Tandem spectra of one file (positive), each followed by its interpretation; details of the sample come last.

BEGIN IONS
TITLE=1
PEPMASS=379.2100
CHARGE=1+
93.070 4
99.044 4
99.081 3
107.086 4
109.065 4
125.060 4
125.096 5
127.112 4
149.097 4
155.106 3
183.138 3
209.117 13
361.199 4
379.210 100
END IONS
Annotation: Best ion formula, uncertain: C19H32NaO6+. This ion alone may not settle the call. Estimated probability 0.70. Retention 209 s.
Peaks:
93.070 = C7H9+
99.044 = C5H7O2+
99.081 = C6H11O+
107.086 = C8H11+
109.065 = C7H9O+
125.060 = C7H9O2+
125.096 = C8H13O+
127.112 = C8H15O+
149.097 = C10H13O+
155.106 = C9H15O2+
183.138 = C11H19O2+
209.117 = C12H17O3+
361.199 = C19H30NaO5+
379.210 = C19H32NaO6+ precursor

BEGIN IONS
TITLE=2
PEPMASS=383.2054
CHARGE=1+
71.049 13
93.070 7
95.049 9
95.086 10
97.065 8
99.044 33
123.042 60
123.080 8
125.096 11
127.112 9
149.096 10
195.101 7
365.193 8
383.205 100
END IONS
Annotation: Best ion formula, uncertain: C18H32NaO7+. This ion alone may not settle the call. Estimated probability 0.78. Retention 210 s.
Peaks:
71.049 = C4H7O+
93.070 = C7H9+
95.049 = C6H7O+
95.086 = C7H11+
97.065 = C6H9O+
99.044 = C5H7O2+
123.042 = C5H8NaO2+
123.080 = C8H11O+
125.096 = C8H13O+
127.112 = C8H15O+
149.096 = C10H13O+
365.193 = C18H30NaO6+
383.205 = C18H32NaO7+ precursor

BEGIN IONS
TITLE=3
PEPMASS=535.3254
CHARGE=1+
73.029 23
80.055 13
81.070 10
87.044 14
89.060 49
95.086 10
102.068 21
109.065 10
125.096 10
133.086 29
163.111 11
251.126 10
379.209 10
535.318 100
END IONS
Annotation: By mass alone: 133.086 C6H13O3+, 125.096 C8H13O+, 109.065 C7H9O+, 95.086 C7H11+, 89.060 C4H9O2+, 87.044 C4H7O2+, 81.070 C6H9+, 73.029 C3H5O2+. Possible markers: 133.086 (polyethylene glycol unit), 89.060 (polyethylene glycol unit). No confident formula. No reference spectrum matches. Retention 214 s.

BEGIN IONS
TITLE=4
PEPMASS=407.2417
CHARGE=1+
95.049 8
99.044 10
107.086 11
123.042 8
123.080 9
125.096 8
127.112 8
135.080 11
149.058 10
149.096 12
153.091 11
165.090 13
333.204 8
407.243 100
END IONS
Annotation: Best ion formula, uncertain: C21H36NaO6+. This scan alone may not settle the call. Estimated probability 0.74. Retention 215 s.
Peaks:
95.049 = C6H7O+
99.044 = C5H7O2+
107.086 = C8H11+
123.042 = C5H8NaO2+
123.080 = C8H11O+
125.096 = C8H13O+
127.112 = C8H15O+
135.080 = C9H11O+
149.058 = C7H10NaO2+
149.096 = C10H13O+
153.091 = C9H13O2+
165.090 = C10H13O2+
333.204 = C18H30NaO4+
407.243 = C21H36NaO6+ precursor

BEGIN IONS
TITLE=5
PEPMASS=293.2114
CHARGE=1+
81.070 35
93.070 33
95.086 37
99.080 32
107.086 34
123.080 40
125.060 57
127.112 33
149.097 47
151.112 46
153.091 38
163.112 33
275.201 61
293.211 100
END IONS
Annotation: A weak lead: FA 18:4;O, C18H28O3, [M+H]+. Estimated probability 0.59. Retention 219 s.
Peaks:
81.070 = C6H9+
93.070 = C7H9+
95.086 = C7H11+
99.080 = C6H11O+
107.086 = C8H11+
123.080 = C8H11O+
125.060 = C7H9O2+
127.112 = C8H15O+
149.097 = C10H13O+
151.112 = C10H15O+
153.091 = C9H13O2+
163.112 = C11H15O+
275.201 = C18H27O2+
293.211 = C18H29O3+ precursor

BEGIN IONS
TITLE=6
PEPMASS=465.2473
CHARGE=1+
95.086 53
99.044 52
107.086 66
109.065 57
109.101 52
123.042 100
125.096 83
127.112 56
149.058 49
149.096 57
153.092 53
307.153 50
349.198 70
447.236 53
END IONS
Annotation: Best ion formula, uncertain: C23H38NaO8+. This scan alone may not settle the call. Estimated probability 0.61. Retention 225 s.
Peaks:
95.086 = C7H11+
99.044 = C5H7O2+
107.086 = C8H11+
109.065 = C7H9O+
109.101 = C8H13+
123.042 = C5H8NaO2+
125.096 = C8H13O+
127.112 = C8H15O+
149.058 = C7H10NaO2+
149.096 = C10H13O+
153.092 = C9H13O2+
307.153 = C15H24NaO5+
349.198 = C18H30NaO5+
447.236 = C23H36NaO7+

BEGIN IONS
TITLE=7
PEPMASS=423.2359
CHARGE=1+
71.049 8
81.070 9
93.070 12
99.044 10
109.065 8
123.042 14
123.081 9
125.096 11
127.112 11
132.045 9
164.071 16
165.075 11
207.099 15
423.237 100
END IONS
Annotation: Best ion formula, uncertain: C21H36NaO7+. This scan alone may not settle the call. Estimated probability 0.79. Retention 226 s.
Peaks:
71.049 = C4H7O+
81.070 = C6H9+
93.070 = C7H9+
99.044 = C5H7O2+
109.065 = C7H9O+
123.042 = C5H8NaO2+
123.081 = C8H11O+
125.096 = C8H13O+
127.112 = C8H15O+
207.099 = C10H16NaO3+
423.237 = C21H36NaO7+ precursor

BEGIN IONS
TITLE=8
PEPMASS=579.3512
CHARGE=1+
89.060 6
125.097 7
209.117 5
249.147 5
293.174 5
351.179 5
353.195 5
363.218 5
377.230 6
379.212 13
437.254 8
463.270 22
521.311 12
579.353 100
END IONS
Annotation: By mass alone: 125.097 C8H13O+, 89.060 C4H9O2+. Possible markers: 89.060 (polyethylene glycol unit). No confident formula. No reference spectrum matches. Retention 230 s.

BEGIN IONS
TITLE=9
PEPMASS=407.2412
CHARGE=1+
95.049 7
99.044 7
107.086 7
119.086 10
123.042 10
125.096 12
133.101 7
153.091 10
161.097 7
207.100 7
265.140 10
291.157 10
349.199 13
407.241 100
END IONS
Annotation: Best ion formula, uncertain: C21H36NaO6+. This scan alone may not settle the call. Estimated probability 0.74. Retention 231 s.
Peaks:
95.049 = C6H7O+
99.044 = C5H7O2+
107.086 = C8H11+
119.086 = C9H11+
123.042 = C5H8NaO2+
125.096 = C8H13O+
133.101 = C10H13+
153.091 = C9H13O2+
161.097 = C11H13O+
207.100 = C10H16NaO3+
291.157 = C15H24NaO4+
349.199 = C18H30NaO5+
407.241 = C21H36NaO6+ precursor

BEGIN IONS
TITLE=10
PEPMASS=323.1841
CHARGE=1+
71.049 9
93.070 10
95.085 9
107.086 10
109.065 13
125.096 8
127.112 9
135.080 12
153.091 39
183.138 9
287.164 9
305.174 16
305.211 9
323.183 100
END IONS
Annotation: Losses from the precursor: H2O to 305.174. By mass alone: 135.080 C9H11O+, 127.112 C8H15O+, 125.096 C8H13O+, 109.065 C7H9O+, 107.086 C8H11+, 95.085 C7H11+, 93.070 C7H9+, 71.049 C4H7O+. No confident formula. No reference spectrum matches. Retention 239 s.

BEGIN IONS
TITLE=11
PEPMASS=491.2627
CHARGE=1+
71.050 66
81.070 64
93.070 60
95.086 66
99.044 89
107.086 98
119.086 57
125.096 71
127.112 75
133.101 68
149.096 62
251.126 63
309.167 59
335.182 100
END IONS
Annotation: Best ion formula, uncertain: C25H40NaO8+. This scan alone may not settle the call. Estimated probability 0.77. Retention 239 s.
Peaks:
71.050 = C4H7O+
81.070 = C6H9+
93.070 = C7H9+
95.086 = C7H11+
99.044 = C5H7O2+
107.086 = C8H11+
119.086 = C9H11+
125.096 = C8H13O+
127.112 = C8H15O+
133.101 = C10H13+
149.096 = C10H13O+
251.126 = C12H20NaO4+
309.167 = C15H26NaO5+

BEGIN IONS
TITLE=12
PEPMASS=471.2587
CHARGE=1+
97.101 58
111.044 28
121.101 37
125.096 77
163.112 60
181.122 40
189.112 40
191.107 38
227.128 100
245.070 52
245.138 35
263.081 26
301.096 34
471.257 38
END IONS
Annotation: Ion C24H39O9+, likely [M+H]+ of C24H38O9; structure open. Estimated probability 0.77. Retention 241 s.
Peaks:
97.101 = C7H13+
111.044 = C6H7O2+
121.101 = C9H13+
125.096 = C8H13O+
163.112 = C11H15O+
181.122 = C11H17O2+
189.112 = C9H17O4+
191.107 = C12H15O2+
227.128 = C12H19O4+
245.138 = C12H21O5+
471.257 = C24H39O9+ precursor

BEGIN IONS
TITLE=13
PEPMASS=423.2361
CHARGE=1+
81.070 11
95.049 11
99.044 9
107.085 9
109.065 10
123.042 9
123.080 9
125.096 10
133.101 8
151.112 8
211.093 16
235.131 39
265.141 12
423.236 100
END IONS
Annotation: Ion C21H36NaO7+, likely [M+Na]+ of C21H36O7; structure open. Estimated probability 0.88. Retention 242 s.
Peaks:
81.070 = C6H9+
95.049 = C6H7O+
99.044 = C5H7O2+
107.085 = C8H11+
109.065 = C7H9O+
123.042 = C5H8NaO2+
123.080 = C8H11O+
125.096 = C8H13O+
133.101 = C10H13+
151.112 = C10H15O+
211.093 = C9H16NaO4+
235.131 = C12H20NaO3+
265.141 = C13H22NaO4+
423.236 = C21H36NaO7+ precursor

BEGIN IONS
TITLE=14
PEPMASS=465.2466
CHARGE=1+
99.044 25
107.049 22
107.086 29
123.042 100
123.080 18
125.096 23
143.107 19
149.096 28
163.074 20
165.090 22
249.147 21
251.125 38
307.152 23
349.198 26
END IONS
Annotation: Best ion formula, uncertain: C23H38NaO8+. Estimated probability 0.56. Retention 243 s.
Peaks:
99.044 = C5H7O2+
107.049 = C7H7O+
107.086 = C8H11+
123.042 = C5H8NaO2+
123.080 = C8H11O+
125.096 = C8H13O+
143.107 = C8H15O2+
149.096 = C10H13O+
163.074 = C8H12NaO2+
249.147 = C13H22NaO3+
251.125 = C12H20NaO4+
307.152 = C15H24NaO5+
349.198 = C18H30NaO5+

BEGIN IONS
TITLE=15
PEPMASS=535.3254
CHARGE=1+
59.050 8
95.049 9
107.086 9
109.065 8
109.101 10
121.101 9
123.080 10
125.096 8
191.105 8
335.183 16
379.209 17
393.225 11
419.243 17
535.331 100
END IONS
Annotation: By mass alone: 125.096 C8H13O+, 123.080 C8H11O+, 121.101 C9H13+, 109.101 C8H13+, 109.065 C7H9O+, 107.086 C8H11+, 95.049 C6H7O+, 59.050 C3H7O+. No confident formula. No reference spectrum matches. Retention 245 s.

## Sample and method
Source: Homo sapiens
MS platform: Q Exactive
Study design: Swab samples from skin, nasal cavity, saliva and stool of a single patient with a Staphylococcus aureus device infection were profiled by untargeted metabolomics during bacteriophage therapy added to antibiotics. The design follows the patient over time to see whether metabolite profiles change during therapy.
Time: day 22
Material: skin swab
Method: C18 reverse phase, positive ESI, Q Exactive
Extract: ethanol-water (1:1)
Clinical group: Staphylococcus aureus device infection
Treatment: bacteriophage therapy with antibiotics
Data set: Bacteriophage
Keywords: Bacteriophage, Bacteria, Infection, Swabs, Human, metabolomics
